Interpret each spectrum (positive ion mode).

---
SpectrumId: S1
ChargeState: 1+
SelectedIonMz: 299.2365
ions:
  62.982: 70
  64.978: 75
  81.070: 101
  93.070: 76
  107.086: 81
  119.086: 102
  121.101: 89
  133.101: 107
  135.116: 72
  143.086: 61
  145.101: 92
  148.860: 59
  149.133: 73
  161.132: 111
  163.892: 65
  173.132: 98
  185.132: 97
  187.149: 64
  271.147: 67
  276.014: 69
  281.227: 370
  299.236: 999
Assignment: [M+H-H2O]+ of C21H32O2; best candidate, uncertain: 5beta-pregnan-3,20-dione, CC(=O)C1CCC2C3CCC4CC(=O)CCC4(C)C3CCC12C. Likely class: Steroids and steroid derivatives. (p = 0.52). tR 4.0 min.
Candidates for C21H32O2 [M+H-H2O]+, with the chance of each: 5beta-pregnan-3,20-dione, CC(=O)C1CCC2C3CCC4CC(=O)CCC4(C)C3CCC12C 52%; pregn-20-yne-3,17-diol, (3alpha,5beta,17alpha)-, C#CC1(O)CCC2C3CCC4CC(O)CCC4(C)C3CCC21C 10%; C#CC1CC2CC(O)CCC2(C)C2CCC3(C)C(O)CCC3C12 4%; Aglawone, CC=C1C(=O)CC2C3CCC4CC(O)CCC4(C)C3CCC12C 3%; CC12CCC(O)CC1CCC1C2CCC23CCC(=O)C2CCC13 3%; not listed 28%
Peaks: 81.070 C6H9+; 93.070 C7H9+; 107.086 C8H11+ (loss of C13H20O); 119.086 C9H11+ (loss of C12H20O); 121.101 C9H13+ (loss of C12H18O); 133.101 C10H13+ (loss of C11H18O); 135.116 C10H15+ (loss of C11H16O); 143.086 C11H11+ (loss of C10H20O); 145.101 C11H13+ (loss of C10H18O); 149.133 C11H17+ (loss of C10H14O); 161.132 C12H17+ (loss of C9H14O); 173.132 C13H17+ (loss of C8H14O); 185.132 C14H17+ (loss of C7H14O); 281.227 C21H29+ (loss of H2O); 299.236 precursor

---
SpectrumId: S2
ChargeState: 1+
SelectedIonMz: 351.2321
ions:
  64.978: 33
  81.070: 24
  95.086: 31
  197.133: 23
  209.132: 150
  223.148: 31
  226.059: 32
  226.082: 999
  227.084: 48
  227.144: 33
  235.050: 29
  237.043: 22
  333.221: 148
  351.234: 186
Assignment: Tentative composition C24H31O2+. This scan alone may not settle the call. tR 4.0 min.

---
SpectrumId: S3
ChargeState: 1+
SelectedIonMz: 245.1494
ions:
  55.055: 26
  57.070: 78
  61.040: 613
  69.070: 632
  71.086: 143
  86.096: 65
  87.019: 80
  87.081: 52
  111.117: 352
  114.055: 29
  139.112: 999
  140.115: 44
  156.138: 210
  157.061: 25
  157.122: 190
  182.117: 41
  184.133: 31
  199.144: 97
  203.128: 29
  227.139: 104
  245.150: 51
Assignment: [M+H]+ of C11H20N2O4; best candidate, uncertain: 2-(carbamoylcarbamoyl)-2-ethyl-3-methylhexanoic acid, CCCC(C)C(CC)(C(=O)O)C(=O)NC(N)=O. Likely class: Carboxylic acids and derivatives. (p = 0.67). tR 4.2 min.
Candidates for C11H20N2O4 [M+H]+, with the chance of each: 2-(carbamoylcarbamoyl)-2-ethyl-3-methylhexanoic acid, CCCC(C)C(CC)(C(=O)O)C(=O)NC(N)=O 67%; not listed 33%
Peaks: 57.070 C4H9+ (loss of C7H12N2O4); 69.070 C5H9+ (loss of C6H12N2O4); 71.086 C5H11+ (loss of C6H10N2O4); 86.096 C5H12N+ (loss of C6H9NO4); 87.019 C2H3N2O2+ (loss of C9H18O2); 87.081 C5H11O+ (loss of C6H10N2O3); 111.117 C8H15+ (loss of C3H6N2O4); 139.112 C9H15O+ (loss of C2H6N2O3); 156.138 C9H18NO+ (loss of C2H3NO3); 157.122 C9H17O2+ (loss of C2H4N2O2); 182.117 C10H16NO2+ (loss of CH5NO2); 199.144 C10H19N2O2+ (loss of CH2O2); 227.139 C11H19N2O3+ (loss of H2O); 245.150 precursor

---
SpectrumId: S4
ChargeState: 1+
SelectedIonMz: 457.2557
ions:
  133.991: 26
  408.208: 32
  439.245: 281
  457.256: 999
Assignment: Tentative composition C25H38NaO6+. (p = 0.90). tR 4.2 min.
Peaks: 439.245 C25H36NaO5+ (loss of H2O); 457.256 precursor

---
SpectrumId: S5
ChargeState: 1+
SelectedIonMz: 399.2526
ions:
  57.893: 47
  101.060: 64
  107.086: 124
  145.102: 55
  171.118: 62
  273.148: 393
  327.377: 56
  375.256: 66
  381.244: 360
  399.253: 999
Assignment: Tentative composition C25H35O4+. (p = 0.78). tR 4.2 min.
Peaks: 101.060 C5H9O2+; 107.086 C8H11+; 145.102 C11H13+; 171.118 C13H15+; 273.148 C17H21O3+ (loss of C8H14O); 399.253 precursor

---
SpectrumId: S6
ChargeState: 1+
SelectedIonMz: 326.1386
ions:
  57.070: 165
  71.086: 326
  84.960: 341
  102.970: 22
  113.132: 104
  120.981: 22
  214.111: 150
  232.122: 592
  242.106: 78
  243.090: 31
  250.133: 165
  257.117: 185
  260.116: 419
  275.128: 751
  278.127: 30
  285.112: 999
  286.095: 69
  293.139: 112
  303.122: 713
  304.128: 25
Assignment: Small ions: 113.132 C8H17+, 71.086 C5H11+, 57.070 C4H9+. tR 4.2 min.

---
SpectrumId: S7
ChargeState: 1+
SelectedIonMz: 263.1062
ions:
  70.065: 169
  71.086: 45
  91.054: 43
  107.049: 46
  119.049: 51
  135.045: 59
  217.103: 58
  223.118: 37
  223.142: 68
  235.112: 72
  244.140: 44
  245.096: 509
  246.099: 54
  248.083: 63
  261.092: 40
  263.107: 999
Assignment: Ranked ion formulas (unconfirmed): C10H19N2O4S+ 0.38. Precursor loses H2O to 245.096, CO to 235.112. Small ions: 91.054 C7H7+, 71.086 C5H11+, 70.065 C4H8N+. tR 4.2 min.

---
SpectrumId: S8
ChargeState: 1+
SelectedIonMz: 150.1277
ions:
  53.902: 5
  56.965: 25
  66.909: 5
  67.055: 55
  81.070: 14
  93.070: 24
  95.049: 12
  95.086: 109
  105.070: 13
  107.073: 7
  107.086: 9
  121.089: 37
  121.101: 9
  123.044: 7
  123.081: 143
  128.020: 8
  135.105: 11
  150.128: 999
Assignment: The ion is C10H16N+. (p = 0.96). tR 4.3 min.
Peaks: 67.055 C5H7+ (loss of C5H9N); 81.070 C6H9+ (loss of C4H7N); 93.070 C7H9+ (loss of C3H7N); 95.086 C7H11+ (loss of C3H5N); 105.070 C8H9+ (loss of C2H7N); 107.086 C8H11+ (loss of C2H5N); 121.089 C8H11N+•; 121.101 C9H13+ (loss of CH3N); 150.128 precursor

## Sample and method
Organism: Rattus
Acquired on: Q Exactive
Preparation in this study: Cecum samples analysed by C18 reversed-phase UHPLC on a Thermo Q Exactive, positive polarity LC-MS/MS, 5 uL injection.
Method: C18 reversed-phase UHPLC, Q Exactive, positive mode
Material: cecum
Dataset: SEED - Rat Cecum
